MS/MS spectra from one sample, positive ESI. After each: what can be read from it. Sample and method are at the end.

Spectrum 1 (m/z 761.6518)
184.073: 227 <C5H15NO4P+>, 576.506: 26, 685.565: 11, 703.574: 999 <C39H80N2O6P+ (C4H10 lost)>
-> Probably SM 38:0;O2, C43H89N2O6P, as [M+H]+. It comes off at 348 s.

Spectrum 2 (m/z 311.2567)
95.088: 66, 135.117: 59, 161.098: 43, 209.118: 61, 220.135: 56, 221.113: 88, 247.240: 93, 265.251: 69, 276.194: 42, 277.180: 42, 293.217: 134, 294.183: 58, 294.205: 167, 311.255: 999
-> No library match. No confident formula. Losses from the precursor: CH2O2 to 265.251, CH2O2 + H2O to 247.240. Fragments with one fitting formula: 135.117 C10H15+. It comes off at 314 s.

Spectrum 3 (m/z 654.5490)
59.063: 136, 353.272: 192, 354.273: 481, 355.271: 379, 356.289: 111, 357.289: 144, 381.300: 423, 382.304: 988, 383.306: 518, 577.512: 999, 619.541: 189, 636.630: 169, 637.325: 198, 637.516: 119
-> Tentative composition C39H74NO6+. What was isolated is the M+2 isotope of that ion. It comes off at 483 s.

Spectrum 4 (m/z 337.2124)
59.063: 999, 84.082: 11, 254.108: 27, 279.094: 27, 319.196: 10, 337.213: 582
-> Tentative composition C18H29N2O4+. Some main peaks are unassigned, so the spectrum may be mixed. It comes off at 317 s.

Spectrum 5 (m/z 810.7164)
184.072: 101, 493.424: 199 <C31H57O4+>, 519.438: 142, 521.457: 999 <C33H61O4+>, 523.472: 170 <C33H63O4+>, 539.468: 68 <C33H63O5+>, 547.470: 223, 549.490: 285 <C35H65O4+>, 565.468: 55, 575.500: 105, 577.514: 116, 775.682: 235 <C49H91O6+ (H2O + NH3 lost)>, 793.687: 208 <C49H93O7+ (NH3 lost)>, 810.716: 918 <C49H96NO7+ precursor>
-> Tentative composition C49H96NO7+. It comes off at 527 s.

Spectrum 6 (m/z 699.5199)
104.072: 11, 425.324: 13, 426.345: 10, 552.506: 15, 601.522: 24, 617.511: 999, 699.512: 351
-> Likely inorganic or metal-containing ion. It comes off at 478 s.

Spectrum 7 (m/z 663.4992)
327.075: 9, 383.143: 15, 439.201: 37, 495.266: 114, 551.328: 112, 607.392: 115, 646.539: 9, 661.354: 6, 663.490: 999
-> Ion formula C41H68NaO5+; adduct and structure open. This ion alone may not settle the call. It comes off at 450 s.

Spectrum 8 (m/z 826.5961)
184.073: 83 <C5H15NO4P+>, 327.292: 21, 339.290: 6, 385.270: 12, 549.488: 269 <C35H65O4+>, 643.510: 13, 643.530: 36 <C41H71O5+ (C5H14NO4P lost)>, 663.392: 6, 667.504: 8, 767.517: 54 <C43H76O9P+ (C3H9N lost)>, 792.543: 7, 808.581: 349 <C46H83NO8P+ (H2O lost)>, 809.525: 39, 826.595: 999 <C46H85NO9P+ precursor>
-> Tentatively the lipid PC 38:4;O (C46H84NO9P, [M+H]+). This scan alone may not settle the call. It comes off at 312 s.

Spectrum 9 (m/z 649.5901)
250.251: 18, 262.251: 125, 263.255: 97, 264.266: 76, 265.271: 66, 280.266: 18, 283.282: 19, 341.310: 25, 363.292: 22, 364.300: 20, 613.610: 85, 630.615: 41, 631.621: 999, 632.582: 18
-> Ion formula C43H78NaO2+; adduct and structure open. This ion alone may not settle the call. Some main peaks are unassigned, so the spectrum may be mixed. It comes off at 524 s.

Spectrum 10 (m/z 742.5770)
184.073: 30, 313.274: 30, 314.278: 36, 315.282: 18, 599.503: 72 <C39H67O4+ (C3H14NO3P lost)>, 600.507: 100 <C35H71NO4P+ (C7H10O3 lost)>, 601.514: 999
-> Tentatively the lipid PC O-34:3 (C42H80NO7P, [M+H]+). This scan alone may not settle the call. It comes off at 383 s.

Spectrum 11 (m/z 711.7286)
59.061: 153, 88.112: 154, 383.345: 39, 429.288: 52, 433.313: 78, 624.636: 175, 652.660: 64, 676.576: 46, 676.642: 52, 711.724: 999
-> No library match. No confident formula. Fragments with one fitting formula: 88.112 C5H14N+, 59.061 C2H7N2+. It comes off at 521 s.

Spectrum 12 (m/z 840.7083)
313.273: 45 <C19H37O3+>, 519.440: 39 <C33H59O4+>, 534.491: 22, 545.456: 39 <C35H61O4+>, 549.487: 97 <C35H65O4+>, 551.503: 590 <C35H67O4+>, 566.484: 25, 567.489: 30, 569.459: 34 <C37H61O4+>, 571.472: 38 <C37H63O4+>, 579.534: 47 <C37H71O4+>, 599.502: 31 <C39H67O4+>, 823.707: 107, 840.719: 999
-> Likely formula C53H90O6 ([M+NH4]+, ion C53H94NO6+). Likely class: Glycerolipids. It comes off at 572 s.

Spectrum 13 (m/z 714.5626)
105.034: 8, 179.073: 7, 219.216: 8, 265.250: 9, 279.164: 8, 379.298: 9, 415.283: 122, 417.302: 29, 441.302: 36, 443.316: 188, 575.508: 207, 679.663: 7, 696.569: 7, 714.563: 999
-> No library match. Ranked ion formulas (unconfirmed): C44H76NO6+ (score 0.10, explains 83%). It comes off at 513 s.

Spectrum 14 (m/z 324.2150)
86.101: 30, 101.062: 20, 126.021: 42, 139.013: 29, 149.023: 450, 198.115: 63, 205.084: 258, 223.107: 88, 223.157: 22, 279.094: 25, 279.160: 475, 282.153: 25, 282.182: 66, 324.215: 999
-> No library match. Ranked ion formulas (unconfirmed): C18H30NO4+ (score 0.17, explains 43%). It comes off at 520 s.

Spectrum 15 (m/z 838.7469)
521.457: 429 <C33H61O4+>, 523.470: 94 <C33H63O4+>, 539.457: 24, 547.473: 294, 548.474: 27, 549.488: 999 <C35H65O4+>, 550.492: 37, 551.501: 47 <C35H67O4+>, 575.505: 245, 576.508: 28, 577.514: 175 <C37H69O4+>, 803.713: 325 <C51H95O6+ (H2O + NH3 lost)>, 821.718: 303 <C51H97O7+ (NH3 lost)>, 838.746: 863 <C51H100NO7+ precursor>
-> Likely formula C51H96O7 ([M+NH4]+, ion C51H100NO7+). Likely class: Glycerolipids. It comes off at 540 s.

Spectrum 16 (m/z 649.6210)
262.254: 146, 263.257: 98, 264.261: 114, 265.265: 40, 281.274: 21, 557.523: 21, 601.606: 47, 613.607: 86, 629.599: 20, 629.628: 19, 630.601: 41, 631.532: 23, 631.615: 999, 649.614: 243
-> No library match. Ranked ion formulas (unconfirmed): C41H81N2O3+ (score 0.15, explains 67%). It comes off at 488 s.

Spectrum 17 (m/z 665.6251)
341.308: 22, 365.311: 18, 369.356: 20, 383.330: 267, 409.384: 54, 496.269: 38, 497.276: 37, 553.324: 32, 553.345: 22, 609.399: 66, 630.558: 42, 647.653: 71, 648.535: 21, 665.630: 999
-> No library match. Ranked ion formulas (unconfirmed): C46H81O2+ (score 0.33, explains 28%). It comes off at 556 s.

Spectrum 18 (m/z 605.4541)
213.162: 22 <C16H21+>, 215.143: 41 <C15H19O+>, 223.052: 86 <C13H12KO+>, 271.205: 94 <C19H27O+>, 279.114: 252 <C17H20KO+>, 297.125: 48 <C17H22KO2+>, 335.176: 226, 343.086: 34, 399.150: 20, 437.127: 23, 493.191: 38, 549.245: 40, 587.501: 36, 605.454: 999 <C35H66KO5+ precursor>
-> Tentative composition C35H66KO5+. It comes off at 449 s.

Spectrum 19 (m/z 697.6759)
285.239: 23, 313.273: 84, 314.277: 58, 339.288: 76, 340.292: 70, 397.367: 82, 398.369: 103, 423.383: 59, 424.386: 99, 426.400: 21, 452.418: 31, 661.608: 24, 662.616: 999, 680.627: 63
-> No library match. Ranked ion formulas (unconfirmed): C44H89O5+ (score 0.20, explains 51%). It comes off at 556 s.

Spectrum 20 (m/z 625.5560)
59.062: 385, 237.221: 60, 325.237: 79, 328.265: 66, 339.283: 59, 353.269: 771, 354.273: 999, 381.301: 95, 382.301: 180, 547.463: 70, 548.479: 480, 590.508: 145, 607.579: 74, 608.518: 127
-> Tentative composition C37H73N2O5+. This ion alone may not settle the call. It comes off at 450 s.

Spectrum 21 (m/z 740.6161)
311.259: 24 <C19H35O3+>, 339.289: 177 <C21H39O3+>, 365.302: 30 <C23H41O3+>, 367.308: 96, 441.333: 118 <C29H45O3+>, 441.370: 24 <C30H49O2+>, 443.345: 35, 467.368: 45, 599.507: 80 <C39H67O4+ (C8H15NO lost)>, 658.542: 78 <C41H72NO5+ (C6H10 lost)>, 658.567: 36, 705.578: 250 <C47H77O4+ (H2O + NH3 lost)>, 723.593: 453 <C47H79O5+ (NH3 lost)>, 740.617: 999 <C47H82NO5+ precursor>
-> Tentative composition C47H82NO5+. This scan alone may not settle the call. It comes off at 496 s.

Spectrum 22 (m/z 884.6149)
146.983: 5, 184.074: 22, 679.559: 13, 701.550: 101, 800.632: 5, 801.667: 12, 802.550: 5, 824.498: 29, 824.547: 6, 825.540: 105 <C47H79NaO8P+ (C3H9N lost)>, 826.640: 140, 884.620: 999 <C50H88NNaO8P+ precursor>
-> Ion formula C50H88NNaO8P+; adduct and structure open. Likely class: Glycerophospholipids. It comes off at 425 s.

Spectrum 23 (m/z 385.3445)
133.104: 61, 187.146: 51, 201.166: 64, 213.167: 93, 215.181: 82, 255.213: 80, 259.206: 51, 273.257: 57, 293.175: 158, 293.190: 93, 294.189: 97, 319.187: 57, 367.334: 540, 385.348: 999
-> Tentative composition C27H45O+. It comes off at 332 s.

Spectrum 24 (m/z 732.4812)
86.098: 54, 125.000: 120 <C2H6O4P+>, 166.063: 26, 184.073: 999 <C5H15NO4P+>, 184.857: 100, 184.965: 66, 185.066: 92 <C5H13O7+>, 185.169: 73, 476.314: 44 <C24H47NO6P+>, 478.329: 35, 494.325: 28, 496.340: 96 <C24H51NO7P+>, 549.486: 39, 730.219: 230
-> Likely formula C38H70NO10P ([M+H]+, ion C38H71NO10P+). Likely class: Glycerophospholipids. It comes off at 367 s.

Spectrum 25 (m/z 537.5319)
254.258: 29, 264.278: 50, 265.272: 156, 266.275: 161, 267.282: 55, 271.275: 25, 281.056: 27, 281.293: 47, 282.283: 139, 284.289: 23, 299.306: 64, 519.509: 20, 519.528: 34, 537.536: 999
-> Tentative composition C34H69N2O2+. This scan alone may not settle the call. It comes off at 428 s.

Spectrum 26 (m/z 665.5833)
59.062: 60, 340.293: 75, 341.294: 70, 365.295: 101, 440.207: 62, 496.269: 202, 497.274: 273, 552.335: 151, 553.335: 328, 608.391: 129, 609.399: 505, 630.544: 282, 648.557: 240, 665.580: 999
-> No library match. No confident formula. Losses from the precursor: NH3 to 648.557, H2O + NH3 to 630.544. It comes off at 470 s.

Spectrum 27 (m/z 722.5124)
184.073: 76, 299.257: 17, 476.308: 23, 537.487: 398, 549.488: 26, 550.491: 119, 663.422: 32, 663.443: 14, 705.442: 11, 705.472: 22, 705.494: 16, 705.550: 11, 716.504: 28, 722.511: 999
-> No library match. Ranked ion formulas (unconfirmed): C41H73NO7P+ (score 0.30, explains 71%). It comes off at 320 s.

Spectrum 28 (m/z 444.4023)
71.088: 22, 97.067: 13, 121.102: 50 <C9H13+>, 139.111: 96 <C9H15O+>, 149.092: 13, 157.128: 32, 185.118: 773 <C10H17O3+>, 203.131: 28, 203.137: 15, 297.241: 169, 309.279: 29, 315.250: 154, 427.380: 999 <C26H51O4+ (NH3 lost)>, 444.399: 231
-> Tentative composition C26H54NO4+. This ion alone may not settle the call. It comes off at 329 s.

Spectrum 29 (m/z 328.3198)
57.071: 69 <C4H9+>, 59.061: 44, 71.090: 46, 72.082: 131, 98.986: 53, 154.072: 26, 216.030: 26, 239.240: 164, 272.259: 935 <C16H34NO2+ (C4H8 lost)>, 286.175: 27, 293.207: 65, 311.218: 77, 311.320: 31, 328.318: 999 <C20H42NO2+ precursor>
-> Tentative composition C20H42NO2+. This scan alone may not settle the call. It comes off at 309 s.

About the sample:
Study design: Huh-7 (HuH-7 Lok) hepatoma cells with stable overexpression or shRNA knockdown of NAFLD-associated genes (GCKR, PPP1R3B, TM6SF2) were lipid-starved and loaded with oleic acid. Untargeted lipidomics compares each modified line with its vector or non-targeting control.
Run type: pooled QC
Method: positive mode QTOF lipidomics
Data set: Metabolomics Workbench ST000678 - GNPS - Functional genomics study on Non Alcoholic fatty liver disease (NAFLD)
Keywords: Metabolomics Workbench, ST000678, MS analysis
